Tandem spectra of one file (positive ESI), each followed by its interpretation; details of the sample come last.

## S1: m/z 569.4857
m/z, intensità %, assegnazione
70.066, 29, C4H8N+
115.086, 100, C5H11N2O+
116.070, 7, C5H10NO2+
294.277, 9, C19H36NO+
305.256, 5, 
323.267, 13, C19H35N2O2+
337.285, 8, C20H37N2O2+
341.279, 10, C19H37N2O3+
Interpretation: Ion C33H65N2O5+, likely [M+H]+ of C33H64N2O5; structure open. Eluted at 26.3 min.
Candidates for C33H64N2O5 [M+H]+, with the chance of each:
CCCCCCCCCCCCC(=O)OC(CCCCCCCCCCCC)CC(=O)NC(CCCN)C(=O)O (in silico): 0.08
CCCCCCCCCCCCCC(=O)OC(CCCCCC)CCCCCCC(=O)NC(CCCN)C(=O)O: 0.06
something else: 0.86

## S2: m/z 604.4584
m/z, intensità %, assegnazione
109.101, 6, C8H13+
150.021, 7, C4H8NO3S+
184.072, 4, 
250.252, 65, C17H32N+
332.224, 100, C17H34NO3S+
463.339, 10, 
Interpretation: Ion C33H66NO6S+, likely [M+H]+ of C33H65NO6S; structure open. Eluted at 26.3 min.
Candidates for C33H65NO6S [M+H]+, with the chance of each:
CC(C)CCCCCCCCCC=CC(O)C(CS(=O)(=O)O)NC(=O)C(O)CCCCCCCCCCCC(C)C (in silico): 0.19
CCCCCCCCCCCCC=CC(O)C(CS(=O)(=O)O)NC(=O)C(O)CCCCCCCCCCCCCC: 0.07
something else: 0.74

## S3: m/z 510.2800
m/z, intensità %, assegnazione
57.070, 6, C4H9+
69.070, 7, C5H9+
71.086, 9, C5H11+
80.052, 4, 
81.070, 6, C6H9+
85.029, 40, C4H5O2+
95.086, 10, C7H11+
97.101, 6, C7H13+
109.101, 6, C8H13+
111.117, 4, C8H15+
123.116, 7, C9H15+
184.073, 18, C5H15NO4P+
192.961, 5, 
202.106, 4, C9H16NO4+
211.205, 8, C14H27O+
312.292, 4, 
368.351, 5, 
369.262, 100, C21H37O5+ (loss of C2H8NO4P)
500.278, 4, 
Interpretation: Tentative composition C23H45NO9P+. Eluted at 26.4 min.

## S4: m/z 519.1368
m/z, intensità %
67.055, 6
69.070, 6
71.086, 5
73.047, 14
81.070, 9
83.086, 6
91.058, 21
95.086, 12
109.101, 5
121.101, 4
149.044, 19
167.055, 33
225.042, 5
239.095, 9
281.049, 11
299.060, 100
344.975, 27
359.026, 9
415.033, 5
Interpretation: Low-mass fragments fit 109.101 C8H13+, 95.086 C7H11+, 83.086 C6H11+, 81.070 C6H9+, 69.070 C5H9+, 67.055 C5H7+. Formula: undetermined. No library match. Eluted at 26.5 min.

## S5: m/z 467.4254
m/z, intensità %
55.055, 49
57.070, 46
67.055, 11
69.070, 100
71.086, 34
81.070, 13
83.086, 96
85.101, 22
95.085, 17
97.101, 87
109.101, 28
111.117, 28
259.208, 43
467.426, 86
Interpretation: Low-mass fragments fit 111.117 C8H15+, 109.101 C8H13+, 97.101 C7H13+, 95.085 C7H11+, 85.101 C6H13+, 83.086 C6H11+, 81.070 C6H9+, 71.086 C5H11+, 69.070 C5H9+, 67.055 C5H7+, 57.070 C4H9+, 55.055 C4H7+. Formula candidates: C30H59OS+, score 0.43. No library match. Eluted at 26.5 min.

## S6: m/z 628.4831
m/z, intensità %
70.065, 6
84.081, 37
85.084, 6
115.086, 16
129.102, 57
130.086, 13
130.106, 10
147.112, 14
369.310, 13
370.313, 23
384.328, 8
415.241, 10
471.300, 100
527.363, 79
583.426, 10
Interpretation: Neutral losses: C2H7N to 583.426. Low-mass fragments fit 147.112 C6H15N2O2+, 115.086 C5H11N2O+, 84.081 C5H10N+, 70.065 C4H8N+. Formula: undetermined. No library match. Eluted at 26.5 min.

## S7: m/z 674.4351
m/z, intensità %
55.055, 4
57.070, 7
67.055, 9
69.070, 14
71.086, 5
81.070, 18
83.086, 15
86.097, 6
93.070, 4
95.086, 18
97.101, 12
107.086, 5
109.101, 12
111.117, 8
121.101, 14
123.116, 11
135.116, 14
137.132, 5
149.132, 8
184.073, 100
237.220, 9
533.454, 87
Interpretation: Formula candidates: C35H65NO9P+, score 0.55. If C35H65NO9P+: peaks explained: 533.454 C34H61O4+, 237.220 C16H29O+, 184.073 C5H15NO4P+, 149.132 C11H17+, 137.132 C10H17+, 135.116 C10H15+, 123.116 C9H15+, 121.101 C9H13+, 111.117 C8H15+, 109.101 C8H13+, 107.086 C8H11+, 97.101 C7H13+, 95.086 C7H11+, 93.070 C7H9+, 86.097 C5H12N+, 83.086 C6H11+, 81.070 C6H9+, 71.086 C5H11+, 69.070 C5H9+, 67.055 C5H7+, 57.070 C4H9+, 55.055 C4H7+. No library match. Eluted at 26.6 min.

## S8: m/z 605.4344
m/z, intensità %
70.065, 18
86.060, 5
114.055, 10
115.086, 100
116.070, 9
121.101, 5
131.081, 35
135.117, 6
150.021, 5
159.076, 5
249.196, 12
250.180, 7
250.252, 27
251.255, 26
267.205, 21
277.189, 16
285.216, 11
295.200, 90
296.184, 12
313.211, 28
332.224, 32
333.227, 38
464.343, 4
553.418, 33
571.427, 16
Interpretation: Low-mass fragments fit 135.117 C10H15+, 131.081 C5H11N2O2+, 116.070 C5H10NO2+, 115.086 C5H11N2O+, 114.055 C5H8NO2+, 70.065 C4H8N+. Formula candidates: C31H61N2O9+, score 0.24. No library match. Eluted at 26.7 min.

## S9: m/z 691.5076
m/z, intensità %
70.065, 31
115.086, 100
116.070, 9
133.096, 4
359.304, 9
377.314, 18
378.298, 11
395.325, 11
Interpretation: Low-mass fragments fit 116.070 C5H10NO2+, 115.086 C5H11N2O+, 70.065 C4H8N+. Formula candidates: C36H71N2O10+, score 0.11. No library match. Eluted at 26.8 min.

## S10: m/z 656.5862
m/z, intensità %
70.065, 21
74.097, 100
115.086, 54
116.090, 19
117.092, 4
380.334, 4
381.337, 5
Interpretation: Low-mass fragments fit 115.086 C5H11N2O+, 74.097 C4H12N+, 70.065 C4H8N+. Formula: undetermined. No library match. Eluted at 26.8 min.

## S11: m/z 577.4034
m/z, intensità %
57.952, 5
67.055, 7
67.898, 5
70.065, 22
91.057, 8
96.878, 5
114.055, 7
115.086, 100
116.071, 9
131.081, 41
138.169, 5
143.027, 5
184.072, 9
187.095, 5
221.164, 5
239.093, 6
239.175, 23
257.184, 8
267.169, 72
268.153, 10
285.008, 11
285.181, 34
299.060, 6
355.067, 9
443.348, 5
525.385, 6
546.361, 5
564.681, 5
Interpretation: Low-mass fragments fit 131.081 C5H11N2O2+, 116.071 C5H10NO2+, 115.086 C5H11N2O+, 114.055 C5H8NO2+, 70.065 C4H8N+, 67.055 C5H7+. Formula candidates: C29H57N2O9+, score 0.25. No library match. Eluted at 26.8 min.

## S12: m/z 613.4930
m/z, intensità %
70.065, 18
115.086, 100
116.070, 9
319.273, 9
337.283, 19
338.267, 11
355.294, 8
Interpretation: Low-mass fragments fit 116.070 C5H10NO2+, 115.086 C5H11N2O+, 70.065 C4H8N+. Formula candidates: C38H65N2O4+, score 0.15. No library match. Eluted at 26.9 min.

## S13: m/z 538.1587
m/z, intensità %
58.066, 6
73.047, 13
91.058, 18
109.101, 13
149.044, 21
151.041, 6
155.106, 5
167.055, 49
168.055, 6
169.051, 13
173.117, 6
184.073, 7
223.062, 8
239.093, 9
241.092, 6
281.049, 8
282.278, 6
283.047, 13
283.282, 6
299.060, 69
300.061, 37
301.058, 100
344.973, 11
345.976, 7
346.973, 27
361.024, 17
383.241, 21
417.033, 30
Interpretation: Low-mass fragments fit 109.101 C8H13+, 58.066 C3H8N+. Formula: undetermined. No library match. Eluted at 27.0 min.

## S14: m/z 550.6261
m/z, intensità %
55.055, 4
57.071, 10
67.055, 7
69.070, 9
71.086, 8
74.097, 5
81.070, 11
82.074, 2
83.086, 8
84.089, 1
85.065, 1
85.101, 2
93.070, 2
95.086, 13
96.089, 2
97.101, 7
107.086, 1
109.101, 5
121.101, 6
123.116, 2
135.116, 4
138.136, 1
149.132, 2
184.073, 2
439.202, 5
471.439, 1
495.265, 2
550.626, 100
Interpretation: Tentative composition C38H80N+. Eluted at 27.0 min.

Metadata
Organism: Olleya marilimosa
MS platform: Q Exactive Plus
Preparation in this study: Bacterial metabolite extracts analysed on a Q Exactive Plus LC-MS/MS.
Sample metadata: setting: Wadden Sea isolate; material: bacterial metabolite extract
Project: microbeMASST submission MPI Bremen
